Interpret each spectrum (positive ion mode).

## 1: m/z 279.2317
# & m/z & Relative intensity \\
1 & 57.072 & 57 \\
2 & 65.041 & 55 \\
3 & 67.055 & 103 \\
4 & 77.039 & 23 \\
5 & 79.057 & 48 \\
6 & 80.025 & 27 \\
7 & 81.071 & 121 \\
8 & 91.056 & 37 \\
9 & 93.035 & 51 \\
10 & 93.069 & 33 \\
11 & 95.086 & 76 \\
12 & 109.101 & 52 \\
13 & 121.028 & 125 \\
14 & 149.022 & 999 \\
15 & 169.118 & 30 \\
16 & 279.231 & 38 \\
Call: Composition C18H31O2+; not identified further. Some main peaks are unassigned, so the spectrum may be mixed. Eluted at 436 s.

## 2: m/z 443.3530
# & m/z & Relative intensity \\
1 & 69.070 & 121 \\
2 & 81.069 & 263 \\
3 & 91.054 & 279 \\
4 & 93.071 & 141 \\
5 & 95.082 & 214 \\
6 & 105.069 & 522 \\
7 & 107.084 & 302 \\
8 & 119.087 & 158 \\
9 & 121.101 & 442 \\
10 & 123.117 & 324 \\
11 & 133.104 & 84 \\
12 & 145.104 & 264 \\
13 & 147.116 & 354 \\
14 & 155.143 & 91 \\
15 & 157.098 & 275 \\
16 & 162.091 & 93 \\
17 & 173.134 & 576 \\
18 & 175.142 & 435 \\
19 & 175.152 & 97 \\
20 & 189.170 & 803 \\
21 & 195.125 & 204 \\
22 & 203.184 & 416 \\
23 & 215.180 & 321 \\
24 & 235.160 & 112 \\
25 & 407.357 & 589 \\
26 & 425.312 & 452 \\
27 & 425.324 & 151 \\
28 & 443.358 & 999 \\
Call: Tentative composition C29H47O3+. Eluted at 440 s.

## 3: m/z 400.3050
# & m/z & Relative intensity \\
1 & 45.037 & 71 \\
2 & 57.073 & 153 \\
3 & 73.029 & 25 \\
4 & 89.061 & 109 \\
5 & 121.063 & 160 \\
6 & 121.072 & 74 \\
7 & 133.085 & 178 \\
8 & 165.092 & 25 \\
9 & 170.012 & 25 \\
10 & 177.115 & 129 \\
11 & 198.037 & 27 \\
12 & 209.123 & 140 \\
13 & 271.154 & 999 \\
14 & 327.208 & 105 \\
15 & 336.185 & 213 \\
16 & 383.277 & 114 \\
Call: Likely Triton X-45(n=4), CC(C)(C)CC(C)(C)c1ccc(OCCOCCOCCOCCO)cc1 (C22H38O5, [M+NH4]+). Likely class: Benzene and substituted derivatives. Eluted at 437 s.
Structure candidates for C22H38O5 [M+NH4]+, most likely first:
  Triton X-45(n=4), CC(C)(C)CC(C)(C)c1ccc(OCCOCCOCCOCCO)cc1: 0.76
  not listed: 0.24
Peak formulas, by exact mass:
  121.063 = C8H9O+
  271.154 = C14H23O5+
  383.277 = C22H39O5+ (NH3 lost)

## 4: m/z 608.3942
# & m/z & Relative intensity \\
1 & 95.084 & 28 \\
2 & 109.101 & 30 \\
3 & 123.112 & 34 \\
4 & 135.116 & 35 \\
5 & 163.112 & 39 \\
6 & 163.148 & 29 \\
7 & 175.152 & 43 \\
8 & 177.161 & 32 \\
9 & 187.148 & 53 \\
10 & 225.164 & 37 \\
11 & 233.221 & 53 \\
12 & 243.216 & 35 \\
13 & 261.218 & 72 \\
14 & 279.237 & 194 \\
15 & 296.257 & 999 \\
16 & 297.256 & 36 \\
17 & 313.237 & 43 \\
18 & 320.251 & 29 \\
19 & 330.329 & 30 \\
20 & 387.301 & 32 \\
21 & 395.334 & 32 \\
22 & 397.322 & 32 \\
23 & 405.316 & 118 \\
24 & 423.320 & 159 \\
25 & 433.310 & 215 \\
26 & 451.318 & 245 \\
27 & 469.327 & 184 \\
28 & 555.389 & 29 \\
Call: Tentative composition C37H54NO6+. Eluted at 439 s.
Peak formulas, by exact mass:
  187.148 = C14H19+
  296.257 = C18H34NO2+
  313.237 = C18H33O4+
  405.316 = C29H41O+
  433.310 = C30H41O2+
  451.318 = C30H43O3+
  469.327 = C30H45O4+

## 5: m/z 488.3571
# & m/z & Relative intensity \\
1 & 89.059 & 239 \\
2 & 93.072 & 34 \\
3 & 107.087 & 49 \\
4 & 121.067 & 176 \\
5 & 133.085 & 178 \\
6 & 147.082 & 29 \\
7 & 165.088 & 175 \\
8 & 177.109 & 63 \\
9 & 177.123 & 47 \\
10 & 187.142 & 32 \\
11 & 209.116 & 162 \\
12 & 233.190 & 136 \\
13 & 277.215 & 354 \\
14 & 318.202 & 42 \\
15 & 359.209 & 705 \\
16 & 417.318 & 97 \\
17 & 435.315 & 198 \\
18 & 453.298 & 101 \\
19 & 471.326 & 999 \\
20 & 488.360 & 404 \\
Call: Composition C26H50NO7+; not identified further. Eluted at 435 s.

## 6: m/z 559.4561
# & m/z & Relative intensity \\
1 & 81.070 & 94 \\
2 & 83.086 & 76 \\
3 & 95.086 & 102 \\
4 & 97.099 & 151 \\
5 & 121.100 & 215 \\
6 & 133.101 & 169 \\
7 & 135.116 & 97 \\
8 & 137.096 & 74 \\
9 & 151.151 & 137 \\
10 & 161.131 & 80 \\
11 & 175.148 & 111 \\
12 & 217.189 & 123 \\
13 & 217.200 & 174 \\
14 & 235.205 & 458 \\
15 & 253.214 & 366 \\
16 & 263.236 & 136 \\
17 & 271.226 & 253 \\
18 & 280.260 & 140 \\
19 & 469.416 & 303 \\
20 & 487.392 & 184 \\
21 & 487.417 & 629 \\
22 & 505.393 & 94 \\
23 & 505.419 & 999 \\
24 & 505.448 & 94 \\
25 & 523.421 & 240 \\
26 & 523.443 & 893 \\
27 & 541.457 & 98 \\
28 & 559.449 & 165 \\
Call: Tentative composition C32H63O7+. A better scan would help confirm this. Eluted at 437 s.

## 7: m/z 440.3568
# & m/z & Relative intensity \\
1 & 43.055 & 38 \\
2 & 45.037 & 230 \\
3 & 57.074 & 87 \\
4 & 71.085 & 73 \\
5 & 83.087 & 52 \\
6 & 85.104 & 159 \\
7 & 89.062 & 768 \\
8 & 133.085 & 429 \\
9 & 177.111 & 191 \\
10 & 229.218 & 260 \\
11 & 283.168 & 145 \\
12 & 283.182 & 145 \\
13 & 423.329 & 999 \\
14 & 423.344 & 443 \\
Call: Composition C22H50NO7+; not identified further. A better scan would help confirm this. Eluted at 435 s.

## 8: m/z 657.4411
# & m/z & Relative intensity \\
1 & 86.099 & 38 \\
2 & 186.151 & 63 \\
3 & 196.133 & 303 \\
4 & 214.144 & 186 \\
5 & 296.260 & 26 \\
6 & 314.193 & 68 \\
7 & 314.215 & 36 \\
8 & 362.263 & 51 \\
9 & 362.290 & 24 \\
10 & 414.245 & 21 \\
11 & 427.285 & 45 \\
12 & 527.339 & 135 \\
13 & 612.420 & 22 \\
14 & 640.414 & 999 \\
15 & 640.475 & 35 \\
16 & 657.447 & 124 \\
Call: Tentatively Enniatin B, CC(C)C1OC(=O)C(C(C)C)N(C)C(=O)C(C(C)C)OC(=O)C(C(C)C)N(C)C(=O)C(C(C)C)OC(=O)C(C(C)C)N(C)C1=O (C33H57N3O9, [M+NH4]+). Eluted at 439 s.
Structure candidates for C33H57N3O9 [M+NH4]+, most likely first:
  Enniatin B, CC(C)C1OC(=O)C(C(C)C)N(C)C(=O)C(C(C)C)OC(=O)C(C(C)C)N(C)C(=O)C(C(C)C)OC(=O)C(C(C)C)N(C)C1=O: 0.56
  CCCC1OC(=O)C(C(C)C)N(C)C(=O)C(CCC)OC(=O)C(C(C)C)N(C)C(=O)C(CCC)OC(=O)C(C(C)C)N(C)C1=O: 0.04
  not listed: 0.40
Peak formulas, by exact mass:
  196.133 = C11H18NO2+
  214.144 = C11H20NO3+
  362.263 = C17H36N3O5+
  640.414 = C33H58N3O9+ (NH3 lost)
  657.447 = C33H61N4O9+ precursor

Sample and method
Source given for the study: unidentified soil organisms
Acquired on: TripleTOF 5600
Sample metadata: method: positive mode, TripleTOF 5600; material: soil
Study: Nitrogen deposition soil samples
Tags: untargeted soil metabolomics
